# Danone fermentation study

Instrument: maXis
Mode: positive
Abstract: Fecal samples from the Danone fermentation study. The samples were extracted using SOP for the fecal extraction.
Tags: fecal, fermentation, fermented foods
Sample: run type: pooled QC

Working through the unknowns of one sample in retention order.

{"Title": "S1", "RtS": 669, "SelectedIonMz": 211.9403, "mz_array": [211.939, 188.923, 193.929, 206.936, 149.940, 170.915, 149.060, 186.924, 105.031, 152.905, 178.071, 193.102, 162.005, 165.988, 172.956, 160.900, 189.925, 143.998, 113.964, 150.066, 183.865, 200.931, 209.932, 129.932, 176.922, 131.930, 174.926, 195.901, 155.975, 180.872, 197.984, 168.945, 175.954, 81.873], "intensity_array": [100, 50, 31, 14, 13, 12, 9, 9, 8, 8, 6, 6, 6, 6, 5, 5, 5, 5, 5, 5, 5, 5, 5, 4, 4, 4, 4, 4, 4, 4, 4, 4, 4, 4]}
Likely inorganic or metal-containing ion.

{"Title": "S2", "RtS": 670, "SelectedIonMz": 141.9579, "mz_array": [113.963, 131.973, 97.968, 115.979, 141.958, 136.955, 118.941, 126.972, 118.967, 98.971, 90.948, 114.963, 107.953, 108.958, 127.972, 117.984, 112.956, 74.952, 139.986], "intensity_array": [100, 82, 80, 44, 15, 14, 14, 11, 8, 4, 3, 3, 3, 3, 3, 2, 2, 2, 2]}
Likely inorganic or metal-containing ion.

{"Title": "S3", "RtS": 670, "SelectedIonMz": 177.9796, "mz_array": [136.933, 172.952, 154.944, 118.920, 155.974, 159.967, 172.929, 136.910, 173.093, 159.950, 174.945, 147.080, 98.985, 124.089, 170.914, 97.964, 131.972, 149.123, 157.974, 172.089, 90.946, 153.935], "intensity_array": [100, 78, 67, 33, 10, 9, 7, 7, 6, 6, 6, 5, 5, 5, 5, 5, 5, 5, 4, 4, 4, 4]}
Likely inorganic or metal-containing ion.

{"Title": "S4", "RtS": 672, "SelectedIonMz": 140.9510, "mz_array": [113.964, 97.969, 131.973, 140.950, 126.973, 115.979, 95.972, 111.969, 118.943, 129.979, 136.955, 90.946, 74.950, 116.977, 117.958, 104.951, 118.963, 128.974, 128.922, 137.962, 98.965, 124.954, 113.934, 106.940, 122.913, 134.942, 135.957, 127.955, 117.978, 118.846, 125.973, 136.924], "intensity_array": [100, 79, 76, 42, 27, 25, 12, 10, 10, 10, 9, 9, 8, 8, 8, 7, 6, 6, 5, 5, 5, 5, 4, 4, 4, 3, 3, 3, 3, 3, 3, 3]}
Likely inorganic or metal-containing ion.

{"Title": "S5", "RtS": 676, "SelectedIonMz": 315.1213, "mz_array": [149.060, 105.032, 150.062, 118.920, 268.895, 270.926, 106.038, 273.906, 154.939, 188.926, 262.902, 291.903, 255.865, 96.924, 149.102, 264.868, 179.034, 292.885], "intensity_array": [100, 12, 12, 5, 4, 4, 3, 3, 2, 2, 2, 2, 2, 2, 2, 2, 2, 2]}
[M+H]+ of C18H18O5, probably Diethylene glycol dibenzoate, O=C(OCCOCCOC(=O)c1ccccc1)c1ccccc1. This scan alone may not settle the call.
Fragment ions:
  149.060 C9H9O2+
  105.032 C7H5O+ benzoyl
Possible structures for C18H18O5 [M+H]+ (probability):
  Diethylene glycol dibenzoate, O=C(OCCOCCOC(=O)c1ccccc1)c1ccccc1 83%
  not listed 17%

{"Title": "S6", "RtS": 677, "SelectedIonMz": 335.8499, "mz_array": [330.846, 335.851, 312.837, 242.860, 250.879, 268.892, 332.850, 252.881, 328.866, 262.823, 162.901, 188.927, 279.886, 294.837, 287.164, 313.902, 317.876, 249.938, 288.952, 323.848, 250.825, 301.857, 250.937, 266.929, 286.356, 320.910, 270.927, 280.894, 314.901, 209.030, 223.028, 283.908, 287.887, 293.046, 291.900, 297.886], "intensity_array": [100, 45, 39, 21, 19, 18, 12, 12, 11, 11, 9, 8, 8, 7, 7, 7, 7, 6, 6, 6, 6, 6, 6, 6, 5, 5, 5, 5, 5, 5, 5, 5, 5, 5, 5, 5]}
Likely inorganic or metal-containing ion.

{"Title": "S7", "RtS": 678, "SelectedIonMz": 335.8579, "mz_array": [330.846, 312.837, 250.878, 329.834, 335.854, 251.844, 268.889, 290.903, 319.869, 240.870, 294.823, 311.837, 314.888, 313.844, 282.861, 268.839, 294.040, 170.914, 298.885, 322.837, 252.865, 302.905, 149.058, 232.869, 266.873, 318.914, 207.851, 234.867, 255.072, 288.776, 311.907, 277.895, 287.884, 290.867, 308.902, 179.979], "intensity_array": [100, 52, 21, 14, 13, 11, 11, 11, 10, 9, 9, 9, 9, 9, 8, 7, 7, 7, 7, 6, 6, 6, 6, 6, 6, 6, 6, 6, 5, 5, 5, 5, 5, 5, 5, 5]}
Likely inorganic or metal-containing ion.

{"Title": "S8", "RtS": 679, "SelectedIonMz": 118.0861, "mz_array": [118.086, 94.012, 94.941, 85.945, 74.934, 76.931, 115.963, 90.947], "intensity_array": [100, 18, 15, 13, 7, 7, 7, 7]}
Ion formula C5H12NO2+; adduct and structure open.

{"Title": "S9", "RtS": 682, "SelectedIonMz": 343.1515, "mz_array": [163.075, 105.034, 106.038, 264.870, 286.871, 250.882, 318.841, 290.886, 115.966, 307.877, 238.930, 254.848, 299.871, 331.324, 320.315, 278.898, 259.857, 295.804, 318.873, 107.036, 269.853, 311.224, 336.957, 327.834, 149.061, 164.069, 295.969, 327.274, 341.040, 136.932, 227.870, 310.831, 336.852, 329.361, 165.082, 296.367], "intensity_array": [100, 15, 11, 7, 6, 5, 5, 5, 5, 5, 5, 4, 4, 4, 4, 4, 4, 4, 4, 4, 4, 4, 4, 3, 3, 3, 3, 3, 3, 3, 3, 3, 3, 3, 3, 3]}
Best ion formula, uncertain: C18H24NaO5+.
Fragment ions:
  163.075 C10H11O2+
  105.034 C7H5O+

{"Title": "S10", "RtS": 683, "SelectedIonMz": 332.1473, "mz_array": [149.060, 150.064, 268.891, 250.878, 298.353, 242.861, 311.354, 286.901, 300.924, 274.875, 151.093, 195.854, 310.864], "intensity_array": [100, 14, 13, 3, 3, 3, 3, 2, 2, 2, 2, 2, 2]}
[M+NH4]+ of C18H18O5, probably Diethylene glycol dibenzoate, O=C(OCCOCCOC(=O)c1ccccc1)c1ccccc1. This scan alone may not settle the call.
Fragment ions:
  149.060 C9H9O2+
Possible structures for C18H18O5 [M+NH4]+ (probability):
  Diethylene glycol dibenzoate, O=C(OCCOCCOC(=O)c1ccccc1)c1ccccc1 71%
  not listed 29%

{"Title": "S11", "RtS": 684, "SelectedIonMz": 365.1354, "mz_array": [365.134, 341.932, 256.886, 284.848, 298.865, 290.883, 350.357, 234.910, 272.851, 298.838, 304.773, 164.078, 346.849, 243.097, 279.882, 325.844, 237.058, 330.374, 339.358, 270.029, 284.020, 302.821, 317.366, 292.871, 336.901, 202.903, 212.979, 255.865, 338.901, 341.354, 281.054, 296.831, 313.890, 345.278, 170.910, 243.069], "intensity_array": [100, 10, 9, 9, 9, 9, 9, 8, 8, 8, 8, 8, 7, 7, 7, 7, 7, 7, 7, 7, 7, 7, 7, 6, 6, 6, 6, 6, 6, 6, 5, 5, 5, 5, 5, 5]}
Best ion formula, uncertain: C20H22NaO5+. Another ion of the same compound would help confirm this.

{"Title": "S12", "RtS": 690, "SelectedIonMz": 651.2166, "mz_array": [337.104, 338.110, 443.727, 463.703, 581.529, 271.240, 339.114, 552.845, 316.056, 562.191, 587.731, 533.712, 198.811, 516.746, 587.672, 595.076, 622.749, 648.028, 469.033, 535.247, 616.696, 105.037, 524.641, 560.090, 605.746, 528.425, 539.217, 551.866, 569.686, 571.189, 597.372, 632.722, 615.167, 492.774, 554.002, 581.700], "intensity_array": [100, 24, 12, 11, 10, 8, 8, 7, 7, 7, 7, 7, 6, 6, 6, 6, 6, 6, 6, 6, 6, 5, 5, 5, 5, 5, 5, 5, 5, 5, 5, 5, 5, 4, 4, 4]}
Best ion formula, uncertain: C36H36NaO10+. This scan alone may not settle the call.
Fragment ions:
  539.217 C35H32NaO4+
  338.110 C18H19NaO5+•
  337.104 C18H18NaO5+

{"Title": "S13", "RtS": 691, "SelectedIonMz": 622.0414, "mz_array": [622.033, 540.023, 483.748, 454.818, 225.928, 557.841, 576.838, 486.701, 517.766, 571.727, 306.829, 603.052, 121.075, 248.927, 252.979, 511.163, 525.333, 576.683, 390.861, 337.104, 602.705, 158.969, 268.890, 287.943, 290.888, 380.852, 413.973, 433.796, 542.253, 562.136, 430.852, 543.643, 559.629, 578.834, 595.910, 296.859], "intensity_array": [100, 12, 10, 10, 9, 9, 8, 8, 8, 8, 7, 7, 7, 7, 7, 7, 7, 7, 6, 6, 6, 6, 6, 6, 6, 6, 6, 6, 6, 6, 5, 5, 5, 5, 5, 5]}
Likely inorganic or metal-containing ion.

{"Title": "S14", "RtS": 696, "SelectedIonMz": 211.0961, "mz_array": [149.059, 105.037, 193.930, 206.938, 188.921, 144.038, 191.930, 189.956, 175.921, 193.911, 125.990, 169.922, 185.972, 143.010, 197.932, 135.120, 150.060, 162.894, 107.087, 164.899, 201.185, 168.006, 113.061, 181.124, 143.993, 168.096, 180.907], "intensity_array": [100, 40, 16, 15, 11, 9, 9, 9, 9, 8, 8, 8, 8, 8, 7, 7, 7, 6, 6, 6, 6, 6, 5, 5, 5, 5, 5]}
Best ion formula, uncertain: C11H15O4+.
Fragment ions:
  149.059 C9H9O2+
Possible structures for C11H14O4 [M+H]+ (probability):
  2-(2-Hydroxyethoxy)ethyl benzoate, O=C(OCCOCCO)c1ccccc1 32%
  not listed 68%

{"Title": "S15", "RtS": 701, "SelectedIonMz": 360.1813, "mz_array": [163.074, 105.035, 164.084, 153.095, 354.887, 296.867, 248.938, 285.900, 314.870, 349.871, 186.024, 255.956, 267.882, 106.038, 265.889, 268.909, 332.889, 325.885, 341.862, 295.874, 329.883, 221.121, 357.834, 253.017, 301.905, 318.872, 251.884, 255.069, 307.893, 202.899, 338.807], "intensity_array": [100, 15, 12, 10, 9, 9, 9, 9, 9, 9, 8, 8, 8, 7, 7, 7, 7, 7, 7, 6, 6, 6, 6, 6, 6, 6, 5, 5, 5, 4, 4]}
Best ion formula, uncertain: C20H26NO5+.
Fragment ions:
  163.074 C10H11O2+

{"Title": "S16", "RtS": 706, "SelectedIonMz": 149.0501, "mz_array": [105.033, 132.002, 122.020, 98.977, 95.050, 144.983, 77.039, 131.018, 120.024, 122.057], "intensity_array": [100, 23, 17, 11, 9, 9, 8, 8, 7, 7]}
Unknown.
